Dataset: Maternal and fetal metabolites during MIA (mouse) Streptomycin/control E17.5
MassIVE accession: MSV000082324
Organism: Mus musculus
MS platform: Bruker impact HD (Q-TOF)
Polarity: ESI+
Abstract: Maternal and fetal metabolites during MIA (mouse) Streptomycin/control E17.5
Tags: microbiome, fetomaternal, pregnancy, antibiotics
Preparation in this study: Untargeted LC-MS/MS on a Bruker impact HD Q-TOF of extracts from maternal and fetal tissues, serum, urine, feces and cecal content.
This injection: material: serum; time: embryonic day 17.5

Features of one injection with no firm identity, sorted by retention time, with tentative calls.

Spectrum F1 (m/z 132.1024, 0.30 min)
85.0308 14
86.0963 677 C5H12N+
87.1004 91
90.0521 48
91.0391 14
97.0674 19
114.0127 21
114.0544 15
114.0788 22
115.0495 41
132.1031 999 precursor
-> Ion C6H14NO2+, likely [M+H]+ of C6H13NO2; structure open. This scan alone may not settle the call.
Possible structures for C6H13NO2 [M+H]+ (probability): 9% 2-(propylamino)propanoic acid, CCCNC(C)C(=O)O | 8% Leucine, CC(C)CC(N)C(=O)O | 83% other

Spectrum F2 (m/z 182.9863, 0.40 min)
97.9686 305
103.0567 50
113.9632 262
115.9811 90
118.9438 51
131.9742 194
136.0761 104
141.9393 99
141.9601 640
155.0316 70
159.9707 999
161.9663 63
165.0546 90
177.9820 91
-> Likely inorganic or metal-containing ion.

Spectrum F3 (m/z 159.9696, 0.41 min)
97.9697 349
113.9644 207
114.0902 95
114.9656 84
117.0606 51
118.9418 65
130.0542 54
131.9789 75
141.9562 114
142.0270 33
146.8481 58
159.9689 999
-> Likely inorganic or metal-containing ion.

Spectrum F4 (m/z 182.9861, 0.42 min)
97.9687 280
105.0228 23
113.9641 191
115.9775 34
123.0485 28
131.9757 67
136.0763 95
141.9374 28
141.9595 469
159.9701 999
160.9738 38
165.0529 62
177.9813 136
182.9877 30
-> Likely inorganic or metal-containing ion.

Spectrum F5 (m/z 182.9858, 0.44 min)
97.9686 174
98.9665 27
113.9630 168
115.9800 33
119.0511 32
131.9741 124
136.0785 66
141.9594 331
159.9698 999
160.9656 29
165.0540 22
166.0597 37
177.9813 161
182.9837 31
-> Likely inorganic or metal-containing ion.

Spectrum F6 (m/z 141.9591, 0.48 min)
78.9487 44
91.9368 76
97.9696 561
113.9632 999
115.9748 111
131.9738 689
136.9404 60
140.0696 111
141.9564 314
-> Likely inorganic or metal-containing ion.

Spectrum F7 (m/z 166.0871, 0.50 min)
84.9595 88
109.0648 48 C7H9O+
118.9404 34
120.0823 999 C8H10N+
125.9877 114
131.0516 49
131.9620 32
137.0134 56
146.9399 53
149.0577 70
162.0081 66
164.1860 41
166.0876 773 precursor
-> Ion C9H12NO2+, likely [M+H]+ of C9H11NO2; structure open. This scan alone may not settle the call.
Possible structures for C9H11NO2 [M+H]+ (probability): 28% Phenylalanine, NC(Cc1ccccc1)C(=O)O | 72% other

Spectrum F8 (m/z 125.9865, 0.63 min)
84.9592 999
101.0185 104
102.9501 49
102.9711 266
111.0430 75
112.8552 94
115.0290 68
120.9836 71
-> Likely calcium adduct ion: CaC3H4NO2+.

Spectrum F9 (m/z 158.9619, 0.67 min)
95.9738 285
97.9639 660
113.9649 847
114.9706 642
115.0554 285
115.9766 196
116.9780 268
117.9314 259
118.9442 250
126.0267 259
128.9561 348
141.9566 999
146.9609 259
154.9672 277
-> Likely inorganic or metal-containing ion. This scan alone may not settle the call.

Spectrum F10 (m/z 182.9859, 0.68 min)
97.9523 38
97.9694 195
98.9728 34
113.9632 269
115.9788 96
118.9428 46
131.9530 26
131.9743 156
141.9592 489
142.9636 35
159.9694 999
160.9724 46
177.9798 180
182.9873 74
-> Likely inorganic or metal-containing ion.

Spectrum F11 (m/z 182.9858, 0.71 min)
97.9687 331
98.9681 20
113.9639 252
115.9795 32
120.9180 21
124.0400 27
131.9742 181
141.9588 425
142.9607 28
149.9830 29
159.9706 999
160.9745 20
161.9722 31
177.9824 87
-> Likely inorganic or metal-containing ion.

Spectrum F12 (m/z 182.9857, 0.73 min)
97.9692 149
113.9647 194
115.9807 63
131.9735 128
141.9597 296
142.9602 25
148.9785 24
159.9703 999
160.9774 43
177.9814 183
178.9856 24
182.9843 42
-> Likely inorganic or metal-containing ion.

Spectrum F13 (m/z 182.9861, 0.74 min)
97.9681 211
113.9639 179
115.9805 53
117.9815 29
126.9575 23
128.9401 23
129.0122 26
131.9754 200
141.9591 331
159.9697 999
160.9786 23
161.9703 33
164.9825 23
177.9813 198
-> Likely inorganic or metal-containing ion.

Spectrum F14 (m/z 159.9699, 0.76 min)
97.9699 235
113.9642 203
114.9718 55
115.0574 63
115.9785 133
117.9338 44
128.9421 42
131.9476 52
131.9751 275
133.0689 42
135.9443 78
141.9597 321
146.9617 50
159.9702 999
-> Likely inorganic or metal-containing ion.

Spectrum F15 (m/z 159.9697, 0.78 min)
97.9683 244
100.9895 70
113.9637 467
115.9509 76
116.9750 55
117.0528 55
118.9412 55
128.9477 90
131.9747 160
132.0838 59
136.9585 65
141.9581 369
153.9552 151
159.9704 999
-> Likely inorganic or metal-containing ion.

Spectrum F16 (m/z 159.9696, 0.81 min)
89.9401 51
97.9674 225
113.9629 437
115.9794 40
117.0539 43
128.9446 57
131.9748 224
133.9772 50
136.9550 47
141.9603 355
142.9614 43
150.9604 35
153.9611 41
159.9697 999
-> Likely inorganic or metal-containing ion.

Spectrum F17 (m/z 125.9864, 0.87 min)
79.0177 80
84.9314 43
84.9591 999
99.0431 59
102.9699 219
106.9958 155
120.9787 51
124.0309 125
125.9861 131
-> Likely calcium adduct ion: CaC3H4NO2+.

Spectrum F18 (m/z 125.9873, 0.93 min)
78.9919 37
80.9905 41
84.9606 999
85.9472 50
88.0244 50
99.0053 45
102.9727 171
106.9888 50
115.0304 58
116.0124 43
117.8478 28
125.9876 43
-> Likely inorganic or metal-containing ion. This scan alone may not settle the call.

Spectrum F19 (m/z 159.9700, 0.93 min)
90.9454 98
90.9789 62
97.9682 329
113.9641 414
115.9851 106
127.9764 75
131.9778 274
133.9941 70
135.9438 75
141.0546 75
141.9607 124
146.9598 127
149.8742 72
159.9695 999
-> Likely inorganic or metal-containing ion.

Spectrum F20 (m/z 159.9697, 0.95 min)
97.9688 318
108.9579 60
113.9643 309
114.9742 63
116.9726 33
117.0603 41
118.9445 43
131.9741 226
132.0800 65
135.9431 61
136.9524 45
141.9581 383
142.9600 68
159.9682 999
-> Likely inorganic or metal-containing ion.

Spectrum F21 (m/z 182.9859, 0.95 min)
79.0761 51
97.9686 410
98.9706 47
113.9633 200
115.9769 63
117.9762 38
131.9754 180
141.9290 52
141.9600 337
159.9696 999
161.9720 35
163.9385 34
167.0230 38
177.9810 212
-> Likely inorganic or metal-containing ion.

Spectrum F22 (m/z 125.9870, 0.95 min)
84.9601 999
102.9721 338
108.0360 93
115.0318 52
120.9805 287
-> Likely inorganic or metal-containing ion.

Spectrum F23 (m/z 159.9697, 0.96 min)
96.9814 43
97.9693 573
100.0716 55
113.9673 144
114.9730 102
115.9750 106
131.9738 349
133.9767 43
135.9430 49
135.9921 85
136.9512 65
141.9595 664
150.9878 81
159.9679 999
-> Likely inorganic or metal-containing ion.

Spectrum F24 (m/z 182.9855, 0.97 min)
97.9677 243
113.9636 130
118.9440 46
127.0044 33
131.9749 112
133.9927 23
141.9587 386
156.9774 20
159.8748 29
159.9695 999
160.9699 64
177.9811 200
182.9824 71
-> Likely inorganic or metal-containing ion.

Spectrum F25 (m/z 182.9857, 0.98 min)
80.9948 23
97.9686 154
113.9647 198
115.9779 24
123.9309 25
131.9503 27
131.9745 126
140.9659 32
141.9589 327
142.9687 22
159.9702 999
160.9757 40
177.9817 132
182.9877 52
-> Likely inorganic or metal-containing ion.

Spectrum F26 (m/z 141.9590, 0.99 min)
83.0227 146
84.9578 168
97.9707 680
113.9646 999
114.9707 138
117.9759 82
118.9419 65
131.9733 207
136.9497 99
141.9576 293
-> Likely inorganic or metal-containing ion.

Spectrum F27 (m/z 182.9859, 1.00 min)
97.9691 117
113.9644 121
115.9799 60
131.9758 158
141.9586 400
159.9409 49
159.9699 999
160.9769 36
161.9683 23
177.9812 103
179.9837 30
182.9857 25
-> Likely inorganic or metal-containing ion.

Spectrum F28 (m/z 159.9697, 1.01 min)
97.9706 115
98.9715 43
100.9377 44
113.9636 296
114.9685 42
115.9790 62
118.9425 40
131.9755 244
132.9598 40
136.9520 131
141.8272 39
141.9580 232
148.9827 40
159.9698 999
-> Likely inorganic or metal-containing ion.

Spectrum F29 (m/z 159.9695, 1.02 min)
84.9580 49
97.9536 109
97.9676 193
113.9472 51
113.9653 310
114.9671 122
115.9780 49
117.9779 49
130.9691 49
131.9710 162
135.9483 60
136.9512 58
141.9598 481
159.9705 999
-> Likely inorganic or metal-containing ion.
